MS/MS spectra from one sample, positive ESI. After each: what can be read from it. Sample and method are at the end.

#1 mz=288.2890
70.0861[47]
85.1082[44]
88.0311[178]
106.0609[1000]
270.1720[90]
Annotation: Best ion formula, uncertain: C17H38NO2+. Retention time: 7.1 min.

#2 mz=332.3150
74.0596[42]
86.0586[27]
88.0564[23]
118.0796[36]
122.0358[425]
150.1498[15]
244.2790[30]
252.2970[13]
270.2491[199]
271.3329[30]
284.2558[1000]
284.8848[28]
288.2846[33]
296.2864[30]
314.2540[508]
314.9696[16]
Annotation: Best ion formula, uncertain: C19H42NO3+. This scan alone may not settle the call. Retention time: 7.2 min.

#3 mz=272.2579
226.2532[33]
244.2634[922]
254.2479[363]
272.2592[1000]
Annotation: C16H34NO2+; most likely C16H33NO2 as [M+H]+. No structure assigned. (p = 0.84). Retention time: 7.2 min.
Annotated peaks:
- 272.2592 = precursor
- 254.2479 = C16H32NO+ (H2O lost)
- 244.2634 = C15H34NO+ (CO lost)

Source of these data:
Sample origin: Homo sapiens
Material: plasma
Method: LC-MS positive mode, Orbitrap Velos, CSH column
Extract: modified Folch chloroform/methanol
Project: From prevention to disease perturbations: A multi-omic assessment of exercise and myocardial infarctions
